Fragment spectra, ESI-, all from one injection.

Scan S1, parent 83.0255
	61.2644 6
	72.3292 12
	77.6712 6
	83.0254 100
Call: Best ion formula, uncertain: C3H3N2O-. A better scan would help confirm this. Elutes at 1210 s. Energy setting: 37.

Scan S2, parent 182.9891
	68.9959 60 "CF3- loss of C2HF3O2"
	71.1148 18
	101.5679 3
	112.9859 100 "C2F3O2- loss of CHF3"
Call: Ion formula C3HF6O2-; adduct and structure open. Elutes at 1217 s. Energy setting: 37.

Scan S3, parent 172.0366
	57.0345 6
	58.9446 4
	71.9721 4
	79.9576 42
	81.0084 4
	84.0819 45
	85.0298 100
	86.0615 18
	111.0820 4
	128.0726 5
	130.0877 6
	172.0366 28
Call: Unassigned. The spectrum may be mixed. Elutes at 1205 s. Energy setting: 37.

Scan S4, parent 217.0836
	88.0405 68 "C3H6NO2- loss of C5H7NO3"
	93.0770 9
	102.5494 9
	128.0357 100 "C5H6NO3- loss of C3H7NO2"
Call: Ion formula C8H13N2O5-; adduct and structure open. Class: Carboxylic acids and derivatives. Elutes at 1203 s. Energy setting: 37.

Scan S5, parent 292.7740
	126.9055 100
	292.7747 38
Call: Likely inorganic or metal-containing ion. Elutes at 1215 s. Energy setting: 37.

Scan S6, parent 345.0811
	74.0121 5
	79.9579 17
	88.1063 3
	106.9813 4 "C2H3O3S-"
	124.9923 13 "C2H5O4S-"
	126.9059 4
	208.9518 3
	237.0926 46 "C8H17N2O4S- loss of C2H4O3S"
	276.8004 5
	345.0815 100 "C10H21N2O7S2- precursor"
Call: [M-H]- of C10H22N2O7S2; a weak lead is O=S(=O)(O)CCOS(=O)(=O)CCN1CCN(CCO)CC1 or something close to it. Elutes at 1199 s. Energy setting: 37.
Structure candidates for C10H22N2O7S2 [M-H]-, most likely first: O=S(=O)(O)CCOS(=O)(=O)CCN1CCN(CCO)CC1: 40%; other: 60%

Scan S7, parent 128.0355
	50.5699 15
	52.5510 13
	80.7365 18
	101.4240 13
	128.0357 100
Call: Ion formula C5H6NO3-; adduct and structure open. A better scan would help confirm this. Elutes at 1217 s. Energy setting: 37.

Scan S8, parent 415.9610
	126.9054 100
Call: Likely inorganic or metal-containing ion. Elutes at 1211 s. Energy setting: 37.

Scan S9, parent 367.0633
	79.9576 14
	80.9652 5 "HO3S-"
	106.9815 4 "C2H3O3S-"
	126.9054 12
	367.0635 100 "C10H20N2NaO7S2- precursor"
Call: Likely formula C10H22N2O7S2 ([M+Na-2H]-, ion C10H20N2NaO7S2-). Another ion of the same compound would help confirm this. Elutes at 1201 s. Energy setting: 37.

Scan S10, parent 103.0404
	59.0139 100 "C2H3O2- loss of C2H4O"
	71.0211 40
Call: Ion formula C4H7O3-; adduct and structure open. Elutes at 1201 s. Energy setting: 37.

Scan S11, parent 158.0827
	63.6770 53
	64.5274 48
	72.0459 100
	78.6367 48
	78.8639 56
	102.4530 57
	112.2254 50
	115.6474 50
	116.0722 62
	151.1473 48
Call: Likely formula C7H13NO3 ([M-H]-, ion C7H12NO3-). Much of the strong signal is not assigned to this ion. Elutes at 1208 s. Energy setting: 37.

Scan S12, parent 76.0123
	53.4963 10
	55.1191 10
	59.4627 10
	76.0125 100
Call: Ion formula C2H3O3-; adduct and structure open. The selected precursor is its M+1 isotope peak. Elutes at 1199 s. Energy setting: 37.

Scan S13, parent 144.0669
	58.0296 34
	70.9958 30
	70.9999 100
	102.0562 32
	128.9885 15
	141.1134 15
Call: Ion formula C6H10NO3-; adduct and structure open. Elutes at 1220 s. Energy setting: 37.

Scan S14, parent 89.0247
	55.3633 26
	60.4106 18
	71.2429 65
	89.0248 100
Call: Ion formula C3H5O3-; adduct and structure open. A better scan would help confirm this. Much of the strong signal is not assigned to this ion. Elutes at 1204 s. Energy setting: 37.

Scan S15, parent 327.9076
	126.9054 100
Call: Likely inorganic or metal-containing ion. Elutes at 1209 s. Energy setting: 37.

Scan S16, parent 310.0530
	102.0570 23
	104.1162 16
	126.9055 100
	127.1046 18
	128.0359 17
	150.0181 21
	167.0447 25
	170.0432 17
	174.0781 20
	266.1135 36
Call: No confident match or formula. The spectrum may be mixed. Elutes at 1209 s. Energy setting: 37.

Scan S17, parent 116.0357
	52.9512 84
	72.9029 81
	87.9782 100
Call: Ion formula C4H6NO3-; adduct and structure open. Much of the strong signal is not assigned to this ion. Elutes at 1211 s. Energy setting: 37.

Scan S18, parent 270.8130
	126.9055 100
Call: Likely inorganic or metal-containing ion. Elutes at 1197 s. Energy setting: 37.

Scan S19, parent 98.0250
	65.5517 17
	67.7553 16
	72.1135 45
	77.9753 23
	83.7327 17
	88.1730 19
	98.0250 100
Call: Ion formula C4H4NO2-; adduct and structure open. A better scan would help confirm this. Much of the strong signal is not assigned to this ion. Elutes at 1220 s. Energy setting: 37.

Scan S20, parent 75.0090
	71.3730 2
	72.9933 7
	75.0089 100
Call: Ion formula C2H3O3-; adduct and structure open. May be an in-source fragment. Elutes at 1215 s. Energy setting: 37.

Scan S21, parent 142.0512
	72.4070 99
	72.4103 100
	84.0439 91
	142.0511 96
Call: Best ion formula, uncertain: C6H8NO3-. Another ion of the same compound would help confirm this. Much of the strong signal is not assigned to this ion. Elutes at 1212 s. Energy setting: 37.

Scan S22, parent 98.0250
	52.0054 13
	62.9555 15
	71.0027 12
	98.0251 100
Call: Ion formula C4H4NO2-; adduct and structure open. Elutes at 1195 s. Energy setting: 37.

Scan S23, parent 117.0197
	71.8855 20
	73.0297 100 "C3H5O2- loss of CO2"
	117.0201 20 "C4H5O4- precursor"
Call: Ion formula C4H5O4-; adduct and structure open. A better scan would help confirm this. Elutes at 1218 s. Energy setting: 37.

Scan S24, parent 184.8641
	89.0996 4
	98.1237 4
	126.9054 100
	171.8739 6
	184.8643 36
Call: Likely inorganic or metal-containing ion. Elutes at 1212 s. Energy setting: 37.

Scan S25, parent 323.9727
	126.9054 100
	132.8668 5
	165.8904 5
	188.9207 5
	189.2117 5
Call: Likely inorganic or metal-containing ion. Elutes at 1215 s. Energy setting: 37.

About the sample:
Sample origin: Mus musculus
Acquired on: Thermo Q Exactive Plus Orbitrap
Study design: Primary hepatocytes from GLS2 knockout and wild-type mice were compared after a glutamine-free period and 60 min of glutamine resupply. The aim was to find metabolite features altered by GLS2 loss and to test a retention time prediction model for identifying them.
Genotype: wild type
Treatment: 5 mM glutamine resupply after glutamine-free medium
Material: primary hepatocytes
Time: 60 min after glutamine
Sample: chromatography: Other; HILICpak VT50 2D column (150 mm x 2.0 mm, 5 µm particle size, Shodex, Japan)
Data set: GLS2KO vs WT mouse hepatocytes
